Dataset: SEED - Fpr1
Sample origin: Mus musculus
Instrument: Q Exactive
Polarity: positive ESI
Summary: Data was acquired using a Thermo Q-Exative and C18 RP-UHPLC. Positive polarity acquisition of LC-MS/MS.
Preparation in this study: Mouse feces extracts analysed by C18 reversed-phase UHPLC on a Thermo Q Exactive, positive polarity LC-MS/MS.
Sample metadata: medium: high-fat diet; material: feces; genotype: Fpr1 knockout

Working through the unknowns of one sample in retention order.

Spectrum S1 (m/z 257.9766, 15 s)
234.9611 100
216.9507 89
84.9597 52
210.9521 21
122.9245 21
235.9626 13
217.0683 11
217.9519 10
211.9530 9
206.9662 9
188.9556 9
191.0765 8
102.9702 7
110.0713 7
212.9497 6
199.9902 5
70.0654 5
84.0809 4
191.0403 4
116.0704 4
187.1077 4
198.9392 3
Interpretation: Reads as inorganic or metal-containing ion.

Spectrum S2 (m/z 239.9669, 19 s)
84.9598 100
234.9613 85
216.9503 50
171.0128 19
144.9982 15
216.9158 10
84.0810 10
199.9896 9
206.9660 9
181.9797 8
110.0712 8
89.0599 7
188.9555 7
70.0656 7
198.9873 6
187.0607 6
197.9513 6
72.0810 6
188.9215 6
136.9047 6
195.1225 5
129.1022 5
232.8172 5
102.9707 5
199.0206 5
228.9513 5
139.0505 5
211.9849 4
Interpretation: Reads as inorganic or metal-containing ion.

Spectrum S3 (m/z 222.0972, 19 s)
138.0549 100 C7H8NO2+ (loss of CH8O4)
126.0549 80 C6H8NO2+ (loss of C2H8O4)
144.0654 61 C6H10NO3+ (loss of C2H6O3)
186.0761 32 C8H12NO4+ (loss of 2 H2O)
168.0656 28 C8H10NO3+ (loss of 3 H2O)
84.0444 27 C4H6NO+
204.0866 24 C8H14NO5+ (loss of H2O)
74.0602 16 C3H8NO+
60.0448 16 C2H6NO+
70.0654 16 C4H8N+
98.0601 15 C5H8NO+
199.9904 12
96.0445 12 C5H6NO+
97.0285 10 C5H5O2+
72.0811 9 C4H10N+
189.0357 8
84.0810 8 C5H10N+
178.1223 8
119.0494 8
58.0657 7 C3H8N+
199.0196 7
116.0707 7 C5H10NO2+
120.0659 4 C4H10NO3+
153.9809 3
56.0500 3
109.0285 3
181.9788 3
Interpretation: Likely N-acetylglucosamine, CC(=O)NC1C(O)OC(CO)C(O)C1O or a close isomer (C8H15NO6, [M+H]+). Class: Organooxygen compounds.

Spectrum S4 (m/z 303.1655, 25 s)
110.0712 100 C5H8N3+
72.0810 97 C4H10N+
118.0862 72 C5H12NO2+
133.0606 69 C4H9N2O3+
141.0657 55 C6H9N2O2+
143.1177 52 C7H15N2O+
159.0763 51 C6H11N2O3+
86.0964 47 C5H12N+
186.0876 37 C7H12N3O3+
285.1564 34 C12H21N4O4+ (loss of H2O)
187.0713 31 C7H11N2O4+
84.0445 24 C4H6NO+
188.0706 21 C11H10NO2+
175.1079 19 C7H15N2O3+
168.0768 18 C7H10N3O2+
158.0926 18 C6H12N3O2+
102.0548 18 C4H8NO2+
140.0820 17 C6H10N3O+
129.1020 16 C6H13N2O+
84.0810 14 C5H10N+
139.0501 10 C6H7N2O2+
240.1340 10 C11H18N3O3+ (loss of CH5NO2)
70.0655 9 C4H8N+
116.0706 9 C5H10NO2+
226.8935 9
83.0603 9 C4H7N2+
169.0606 8 C7H9N2O3+
156.0765 8 C6H10N3O2+
Interpretation: Best ion formula, uncertain: C12H23N4O5+.

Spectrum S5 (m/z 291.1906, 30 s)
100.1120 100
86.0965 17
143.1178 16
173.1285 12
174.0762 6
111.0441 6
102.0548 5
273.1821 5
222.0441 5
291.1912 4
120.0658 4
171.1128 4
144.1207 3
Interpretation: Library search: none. Tentative formulas, best first: C13H27N2O5+ 0.83. The first would be C13H26N2O5 as [M+H]+. Under C13H27N2O5+: fragment formulas: 174.0762 C7H12NO4+, 173.1285 C8H17N2O2+, 143.1178 C7H15N2O+, 111.0441 C6H7O2+, 102.0548 C4H8NO2+, 100.1120 C6H14N+, 86.0965 C5H12N+.

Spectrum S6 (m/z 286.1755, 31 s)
70.0654 100 C4H8N+
215.1391 71 C10H19N2O3+ (loss of C3H5NO)
141.1022 31 C7H13N2O+
169.0972 23 C8H13N2O2+
116.0704 19 C5H10NO2+
286.1758 18 C13H24N3O4+ (precursor)
72.0811 15 C4H10N+
86.0965 15 C5H12N+
84.0809 9 C5H10N+
258.1556 4
187.1079 4
244.1657 4
129.1029 3
173.0931 3
Interpretation: [M+H]+ of C13H23N3O4; a weak lead is Ala-Pro-Val, CC(N)C(=O)N1CCCC1C(=O)NC(C(=O)O)C(C)C or something close to it.
Ranked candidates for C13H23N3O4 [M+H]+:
Ala-Pro-Val, CC(N)C(=O)N1CCCC1C(=O)NC(C(=O)O)C(C)C: 64%
something else: 36%

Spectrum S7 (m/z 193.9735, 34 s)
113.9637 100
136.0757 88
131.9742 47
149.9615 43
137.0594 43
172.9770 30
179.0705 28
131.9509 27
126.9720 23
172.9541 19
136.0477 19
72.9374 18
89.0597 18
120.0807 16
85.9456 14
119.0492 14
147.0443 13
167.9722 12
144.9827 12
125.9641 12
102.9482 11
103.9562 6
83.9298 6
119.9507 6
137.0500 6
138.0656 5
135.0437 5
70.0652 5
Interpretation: Reads as inorganic or metal-containing ion.

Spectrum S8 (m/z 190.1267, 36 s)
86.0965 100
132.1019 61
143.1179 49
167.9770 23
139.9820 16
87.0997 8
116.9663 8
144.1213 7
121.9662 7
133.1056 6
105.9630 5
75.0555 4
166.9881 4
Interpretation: C8H17N2O3+; most likely C8H16N2O3 as [M+H]+. No structure assigned. Class: Carboxylic acids and derivatives. The selected precursor is its M+1 isotope peak.

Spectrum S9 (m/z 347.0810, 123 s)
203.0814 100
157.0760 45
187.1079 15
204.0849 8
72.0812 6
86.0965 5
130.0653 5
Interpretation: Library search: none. Tentative formulas, best first: C15H15N4O4S+ 0.80. The first would be C15H14N4O4S as [M+H]+. Under C15H15N4O4S+: fragment formulas: 203.0814 C11H11N2O2+, 157.0760 C10H9N2+, 130.0653 C9H8N+.

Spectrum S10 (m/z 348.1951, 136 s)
203.1215 100 C9H19N2OS+
158.1000 51 C8H16NS+
104.0528 32 C4H10NS+
72.0811 31 C4H10N+
231.1160 29 C10H19N2O2S+
217.1555 6 C10H21N2O3+
86.0965 5 C5H12N+
56.0500 5 C3H6N+
328.3588 3
84.0809 3
139.9160 3
Interpretation: [M+H]+ of C15H29N3O4S; a weak lead is Met-Val-Val, CSCCC(N)C(=O)NC(C(=O)NC(C(=O)O)C(C)C)C(C)C or something close to it. Class: Carboxylic acids and derivatives.
Ranked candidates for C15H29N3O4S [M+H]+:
Met-Val-Val, CSCCC(N)C(=O)NC(C(=O)NC(C(=O)O)C(C)C)C(C)C: 64%
something else: 36%

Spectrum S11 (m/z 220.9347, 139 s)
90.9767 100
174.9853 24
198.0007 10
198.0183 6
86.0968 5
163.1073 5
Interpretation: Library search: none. No formula scored well.

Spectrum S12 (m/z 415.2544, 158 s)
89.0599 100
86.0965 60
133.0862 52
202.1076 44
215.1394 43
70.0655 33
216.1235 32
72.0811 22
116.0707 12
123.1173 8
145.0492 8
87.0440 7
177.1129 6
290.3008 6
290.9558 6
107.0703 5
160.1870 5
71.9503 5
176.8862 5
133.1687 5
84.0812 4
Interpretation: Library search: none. Tentative formulas, best first: C19H35N4O6+ 0.23. Fragments with one fitting formula: 133.0862 C6H13O3+, 123.1173 C9H15+, 116.0707 C5H10NO2+, 107.0703 C4H11O3+, 89.0599 C4H9O2+, 87.0440 C4H7O2+, 86.0965 C5H12N+, 72.0811 C4H10N+, 70.0655 C4H8N+.

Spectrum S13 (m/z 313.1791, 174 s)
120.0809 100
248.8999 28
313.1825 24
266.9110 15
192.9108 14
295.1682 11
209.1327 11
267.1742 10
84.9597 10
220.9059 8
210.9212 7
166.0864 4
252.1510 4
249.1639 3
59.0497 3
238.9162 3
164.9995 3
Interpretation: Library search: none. No formula scored well. Losses from the precursor: H2O to 295.1682, CH2O2 to 267.1742. Fragments with one fitting formula: 120.0809 C8H10N+.

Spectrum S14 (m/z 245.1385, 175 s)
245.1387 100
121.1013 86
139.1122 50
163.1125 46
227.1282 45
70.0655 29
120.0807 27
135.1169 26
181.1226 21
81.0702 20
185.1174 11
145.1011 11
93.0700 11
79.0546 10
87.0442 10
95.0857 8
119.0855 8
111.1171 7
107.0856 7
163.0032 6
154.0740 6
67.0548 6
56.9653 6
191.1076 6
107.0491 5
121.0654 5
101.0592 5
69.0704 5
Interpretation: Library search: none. No formula scored well. Losses from the precursor: H2O to 227.1282, C2H4O2 to 185.1174, CH2O2 + H2O to 181.1226. Fragments with one fitting formula: 139.1122 C9H15O+, 135.1169 C10H15+, 121.1013 C9H13+, 120.0807 C8H10N+, 111.1171 C8H15+, 107.0856 C8H11+, 95.0857 C7H11+, 93.0700 C7H9+, 87.0442 C4H7O2+, 81.0702 C6H9+, 79.0546 C6H7+, 70.0655 C4H8N+, 69.0704 C5H9+, 67.0548 C5H7+.

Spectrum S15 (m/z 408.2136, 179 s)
86.0965 100 C5H12N+
136.0759 57 C8H10NO+
120.0807 55 C8H10N+
166.0866 39 C9H12NO2+
215.1393 32 C10H19N2O3+
249.1599 30 C14H21N2O2+
243.1341 17 C11H19N2O4+
197.1286 17 C10H17N2O2+
102.0549 8 C4H8NO2+
70.0654 8 C4H8N+
277.1544 7 C15H21N2O3+
295.1637 6
72.0810 6 C4H10N+
399.8561 5
80.9481 5
251.9100 5
356.0077 5
89.9433 4
Interpretation: [M+H]+ of C20H29N3O6; a weak lead is Glu-Ile-Phe, CCC(C)C(NC(=O)C(N)CCC(=O)O)C(=O)NC(Cc1ccccc1)C(=O)O or something close to it. Class: Polypeptides.
Ranked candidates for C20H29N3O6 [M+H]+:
Glu-Ile-Phe, CCC(C)C(NC(=O)C(N)CCC(=O)O)C(=O)NC(Cc1ccccc1)C(=O)O: 14%
Glu-Leu-Phe, CC(C)CC(NC(=O)C(N)CCC(=O)O)C(=O)NC(Cc1ccccc1)C(=O)O: 3%
something else: 83%

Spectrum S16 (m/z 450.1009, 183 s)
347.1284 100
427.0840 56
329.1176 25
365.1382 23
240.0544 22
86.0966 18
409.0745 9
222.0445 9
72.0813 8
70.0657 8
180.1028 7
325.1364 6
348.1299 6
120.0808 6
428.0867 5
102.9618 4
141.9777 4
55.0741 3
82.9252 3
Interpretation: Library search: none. No formula scored well. Fragments with one fitting formula: 120.0808 C8H10N+, 86.0966 C5H12N+, 72.0813 C4H10N+, 70.0657 C4H8N+.

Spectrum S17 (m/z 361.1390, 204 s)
245.1167 100 C15H17O3+
325.1101 61
273.1230 55 C15H17N2O3+ (loss of C3H4O3)
301.1172 42 C16H17N2O4+ (loss of C2H4O2)
255.1136 33 C15H15N2O2+
283.1077 28 C16H15N2O3+ (loss of C2H6O3)
246.1205 27
361.1411 26 C18H21N2O6+ (precursor)
326.1145 22
333.1456 18 C17H21N2O5+ (loss of CO)
279.1041 18
227.1179 9 C14H15N2O+
307.1887 7
343.1265 6
274.1277 6
178.0871 5 C10H12NO2+
200.0963 5
204.0627 5
205.2076 5
93.9604 4
120.0808 4 C8H10N+
Interpretation: Best ion formula, uncertain: C18H21N2O6+.

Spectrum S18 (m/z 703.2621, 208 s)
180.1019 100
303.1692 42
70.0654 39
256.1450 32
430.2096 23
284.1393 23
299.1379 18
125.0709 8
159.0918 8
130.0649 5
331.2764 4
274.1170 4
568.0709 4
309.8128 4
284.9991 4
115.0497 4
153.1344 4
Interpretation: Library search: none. No formula scored well. Fragments with one fitting formula: 159.0918 C10H11N2+, 125.0709 C6H9N2O+, 70.0654 C4H8N+.

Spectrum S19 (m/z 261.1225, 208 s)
136.0757 100 C8H10NO+
261.1237 100 C14H17N2O3+ (precursor)
70.0654 88 C4H8N+
90.9764 39
107.0492 30 C7H7O+
237.9087 29
84.9597 18
57.0703 15 C4H9+
201.1273 13
155.0813 12 C7H11N2O2+
98.0601 10 C5H8NO+
201.9311 8
101.0600 7 C5H9O2+
245.8226 7
75.9928 6
56.0738 5
Interpretation: Likely cyclo(tyrosyl-prolyl), O=C1NC(Cc2ccc(O)cc2)C(=O)N2CCCC12 or a close isomer (C14H16N2O3, [M+H]+). Class: Carboxylic acids and derivatives.
Ranked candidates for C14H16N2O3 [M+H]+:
cyclo(tyrosyl-prolyl), O=C1NC(Cc2ccc(O)cc2)C(=O)N2CCCC12: 90%
something else: 10%
